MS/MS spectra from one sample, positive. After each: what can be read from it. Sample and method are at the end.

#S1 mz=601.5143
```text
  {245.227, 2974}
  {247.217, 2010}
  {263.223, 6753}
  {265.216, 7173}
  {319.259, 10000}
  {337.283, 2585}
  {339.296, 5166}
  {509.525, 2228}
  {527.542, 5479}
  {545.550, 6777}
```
Ion formula probably C39H69O4+. This scan alone may not settle the call. Much of the strong signal is not assigned to this ion. Elutes at 70.1 min.

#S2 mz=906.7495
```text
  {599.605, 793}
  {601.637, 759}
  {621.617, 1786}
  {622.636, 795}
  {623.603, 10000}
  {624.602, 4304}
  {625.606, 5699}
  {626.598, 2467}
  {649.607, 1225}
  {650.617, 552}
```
Ion formula probably C58H100NO6+. Elutes at 70.2 min.

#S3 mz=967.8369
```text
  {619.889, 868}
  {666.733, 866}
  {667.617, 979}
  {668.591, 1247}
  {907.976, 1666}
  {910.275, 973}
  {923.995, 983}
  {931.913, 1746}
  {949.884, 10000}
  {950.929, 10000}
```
Ion formula C61H111N2O6+; adduct and structure open. Another ion of the same compound would help confirm this. Much of the strong signal is not assigned to this ion. Elutes at 70.2 min.

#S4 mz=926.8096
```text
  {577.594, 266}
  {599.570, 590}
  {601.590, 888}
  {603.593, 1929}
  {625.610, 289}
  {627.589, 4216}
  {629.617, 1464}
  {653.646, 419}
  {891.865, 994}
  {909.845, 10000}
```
Ion formula C59H108NO6+; adduct and structure open. This scan alone may not settle the call. Much of the strong signal is not assigned to this ion. Elutes at 70.2 min.

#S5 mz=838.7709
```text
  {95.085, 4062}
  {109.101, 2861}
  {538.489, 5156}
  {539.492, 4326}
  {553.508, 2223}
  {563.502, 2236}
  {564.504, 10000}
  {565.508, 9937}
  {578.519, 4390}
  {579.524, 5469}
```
Ion formula probably C52H102NO6+. What was isolated is the M+2 isotope of that ion. Elutes at 70.2 min.

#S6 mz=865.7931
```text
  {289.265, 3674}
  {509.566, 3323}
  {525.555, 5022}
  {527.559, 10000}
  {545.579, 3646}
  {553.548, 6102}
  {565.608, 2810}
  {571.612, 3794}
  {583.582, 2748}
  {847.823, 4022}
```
Ion formula probably C53H105N2O6+. Another ion of the same compound would help confirm this. Elutes at 70.2 min.

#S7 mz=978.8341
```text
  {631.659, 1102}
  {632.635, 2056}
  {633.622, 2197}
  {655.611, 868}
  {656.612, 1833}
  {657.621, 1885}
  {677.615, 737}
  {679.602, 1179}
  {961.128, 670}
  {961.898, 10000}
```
Ion formula probably C63H110NO6+. What was isolated is the M+2 isotope of that ion. Elutes at 70.2 min.

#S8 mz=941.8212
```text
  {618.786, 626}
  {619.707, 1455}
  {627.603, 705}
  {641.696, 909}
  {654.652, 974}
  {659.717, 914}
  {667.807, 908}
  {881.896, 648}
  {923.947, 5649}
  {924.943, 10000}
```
Ion formula probably C59H109N2O6+. Another ion of the same compound would help confirm this. Much of the strong signal is not assigned to this ion. Elutes at 70.3 min.

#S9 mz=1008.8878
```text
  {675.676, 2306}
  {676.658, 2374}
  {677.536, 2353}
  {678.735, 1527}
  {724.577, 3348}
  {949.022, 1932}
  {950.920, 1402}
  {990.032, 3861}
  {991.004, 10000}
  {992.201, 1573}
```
Assigned ions: 676.658 C44H86NO3+, 675.676 C49H87+. Ion formula probably C65H118NO6+. Elutes at 70.3 min.

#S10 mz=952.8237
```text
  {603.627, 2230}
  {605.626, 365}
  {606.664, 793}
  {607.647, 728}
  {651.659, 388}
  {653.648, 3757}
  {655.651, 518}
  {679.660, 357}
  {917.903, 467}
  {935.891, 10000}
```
Ion formula C61H110NO6+; adduct and structure open. This scan alone may not settle the call. Much of the strong signal is not assigned to this ion. Elutes at 70.4 min.

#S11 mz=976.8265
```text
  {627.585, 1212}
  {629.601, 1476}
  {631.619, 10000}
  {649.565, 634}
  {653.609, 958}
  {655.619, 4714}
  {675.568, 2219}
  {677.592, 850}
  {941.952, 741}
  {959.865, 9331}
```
Ion formula C63H110NO6+; adduct and structure open. This scan alone may not settle the call. Elutes at 70.4 min.

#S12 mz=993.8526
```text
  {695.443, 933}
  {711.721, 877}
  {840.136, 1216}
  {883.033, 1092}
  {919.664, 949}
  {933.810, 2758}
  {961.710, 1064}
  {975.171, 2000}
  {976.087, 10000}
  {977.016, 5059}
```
Ion formula probably C63H113N2O6+. Another ion of the same compound would help confirm this. Elutes at 70.5 min.

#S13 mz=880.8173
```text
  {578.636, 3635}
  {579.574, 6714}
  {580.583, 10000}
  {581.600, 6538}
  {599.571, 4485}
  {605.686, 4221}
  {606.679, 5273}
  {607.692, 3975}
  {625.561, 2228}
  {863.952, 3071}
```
Ion formula probably C55H108NO6+. What was isolated is the M+2 isotope of that ion. Elutes at 70.5 min.

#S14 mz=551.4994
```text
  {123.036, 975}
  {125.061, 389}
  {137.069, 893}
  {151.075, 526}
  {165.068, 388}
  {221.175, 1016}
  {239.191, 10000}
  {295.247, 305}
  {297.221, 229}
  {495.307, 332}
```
Ion formula C35H67O4+; adduct and structure open. This scan alone may not settle the call. Elutes at 70.6 min.

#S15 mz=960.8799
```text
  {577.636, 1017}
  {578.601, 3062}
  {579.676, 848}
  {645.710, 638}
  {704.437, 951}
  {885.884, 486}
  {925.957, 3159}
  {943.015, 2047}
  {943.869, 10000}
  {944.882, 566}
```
Ion formula probably C61H116NO6+. What was isolated is the M+2 isotope of that ion. Elutes at 70.6 min.

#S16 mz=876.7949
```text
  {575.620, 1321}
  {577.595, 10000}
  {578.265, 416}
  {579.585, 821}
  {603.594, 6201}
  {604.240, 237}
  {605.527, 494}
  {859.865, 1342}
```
Ion formula C55H106NO6+; adduct and structure open. This scan alone may not settle the call. Elutes at 70.8 min.

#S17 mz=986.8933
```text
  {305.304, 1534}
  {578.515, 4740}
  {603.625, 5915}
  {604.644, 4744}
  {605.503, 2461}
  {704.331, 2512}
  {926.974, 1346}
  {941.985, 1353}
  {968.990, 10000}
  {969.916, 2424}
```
Ion formula probably C63H118NO6+. What was isolated is the M+2 isotope of that ion. Elutes at 70.8 min.

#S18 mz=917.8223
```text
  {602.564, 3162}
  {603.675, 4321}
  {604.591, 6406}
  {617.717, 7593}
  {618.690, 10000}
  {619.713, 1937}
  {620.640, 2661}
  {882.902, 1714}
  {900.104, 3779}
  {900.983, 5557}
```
Ion formula probably C57H109N2O6+. Another ion of the same compound would help confirm this. Elutes at 70.9 min.

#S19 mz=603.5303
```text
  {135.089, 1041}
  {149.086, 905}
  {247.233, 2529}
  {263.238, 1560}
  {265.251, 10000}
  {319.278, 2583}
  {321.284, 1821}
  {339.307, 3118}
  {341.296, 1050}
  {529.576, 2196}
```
Ion formula probably C39H71O4+. Elutes at 70.9 min.

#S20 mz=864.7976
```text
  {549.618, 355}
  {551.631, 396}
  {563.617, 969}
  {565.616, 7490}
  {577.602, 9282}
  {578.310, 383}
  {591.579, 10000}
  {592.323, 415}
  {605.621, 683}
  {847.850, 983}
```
Ion formula C54H106NO6+; adduct and structure open. This scan alone may not settle the call. Elutes at 70.9 min.

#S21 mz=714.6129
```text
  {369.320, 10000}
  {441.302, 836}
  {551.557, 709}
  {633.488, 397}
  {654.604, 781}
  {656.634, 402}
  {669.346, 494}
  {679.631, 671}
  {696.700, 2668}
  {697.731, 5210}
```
Ion formula probably C49H80NO2+. This scan alone may not settle the call. Much of the strong signal is not assigned to this ion. Elutes at 70.9 min.

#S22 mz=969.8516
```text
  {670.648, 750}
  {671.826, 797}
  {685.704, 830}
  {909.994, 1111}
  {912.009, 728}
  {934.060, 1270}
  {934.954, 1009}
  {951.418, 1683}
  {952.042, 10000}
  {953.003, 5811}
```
Ion formula probably C61H113N2O6+. Another ion of the same compound would help confirm this. Much of the strong signal is not assigned to this ion. Elutes at 70.9 min.

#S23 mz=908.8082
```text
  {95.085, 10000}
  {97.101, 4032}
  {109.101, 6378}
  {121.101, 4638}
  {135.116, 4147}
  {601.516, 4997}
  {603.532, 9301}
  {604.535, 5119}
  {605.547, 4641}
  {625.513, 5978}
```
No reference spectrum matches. No confident formula. Low-mass fragments fit 121.101 C9H13+, 109.101 C8H13+, 95.085 C7H11+. Elutes at 70.9 min.

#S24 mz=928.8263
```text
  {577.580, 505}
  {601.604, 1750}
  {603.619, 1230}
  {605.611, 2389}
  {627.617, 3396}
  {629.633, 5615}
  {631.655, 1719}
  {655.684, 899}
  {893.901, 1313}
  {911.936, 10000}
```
Ion formula probably C59H110NO6+. Elutes at 71.0 min.

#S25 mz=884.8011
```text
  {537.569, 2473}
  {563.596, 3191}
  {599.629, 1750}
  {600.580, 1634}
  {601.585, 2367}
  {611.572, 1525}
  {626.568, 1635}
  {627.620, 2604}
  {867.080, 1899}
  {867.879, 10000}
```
Ion formula probably C57H106NO5+. This scan alone may not settle the call. Elutes at 71.0 min.

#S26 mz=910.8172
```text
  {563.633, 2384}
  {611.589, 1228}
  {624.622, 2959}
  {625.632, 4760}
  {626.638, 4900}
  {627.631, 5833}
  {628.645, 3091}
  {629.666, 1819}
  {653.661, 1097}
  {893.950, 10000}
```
Ion formula probably C59H108NO5+. Another ion of the same compound would help confirm this. Elutes at 71.0 min.

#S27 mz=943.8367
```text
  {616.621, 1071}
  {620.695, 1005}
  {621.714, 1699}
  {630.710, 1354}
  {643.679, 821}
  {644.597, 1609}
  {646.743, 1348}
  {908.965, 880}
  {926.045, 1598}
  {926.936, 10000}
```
Ion formula probably C59H111N2O6+. Another ion of the same compound would help confirm this. Much of the strong signal is not assigned to this ion. Elutes at 71.0 min.

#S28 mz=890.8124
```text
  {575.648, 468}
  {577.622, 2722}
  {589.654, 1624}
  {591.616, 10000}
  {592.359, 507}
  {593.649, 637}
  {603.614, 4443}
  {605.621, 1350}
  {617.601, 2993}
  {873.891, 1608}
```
Ion formula C56H108NO6+; adduct and structure open. This scan alone may not settle the call. Elutes at 71.1 min.

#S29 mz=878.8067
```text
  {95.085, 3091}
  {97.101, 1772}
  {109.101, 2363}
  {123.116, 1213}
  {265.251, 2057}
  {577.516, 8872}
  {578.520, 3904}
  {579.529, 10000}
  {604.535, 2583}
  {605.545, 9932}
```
Ion formula probably C55H106NO6+. What was isolated is the M+2 isotope of that ion. Elutes at 71.2 min.

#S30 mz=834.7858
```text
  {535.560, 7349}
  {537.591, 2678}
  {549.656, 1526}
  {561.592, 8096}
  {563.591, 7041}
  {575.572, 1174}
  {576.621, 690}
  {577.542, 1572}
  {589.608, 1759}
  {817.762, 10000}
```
Assigned ions: 817.762 C53H101O5+, 575.572 C39H75O2+, 561.592 C39H77O+. Ion formula probably C53H104NO5+. Elutes at 71.2 min.

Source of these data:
Species: Mus musculus
MS platform: LTQ Orbitrap Velos Pro
Method: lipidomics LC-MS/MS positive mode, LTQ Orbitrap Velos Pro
Time: 7 days
Material: lung
Treatment: mock inoculation (PBS)
Study: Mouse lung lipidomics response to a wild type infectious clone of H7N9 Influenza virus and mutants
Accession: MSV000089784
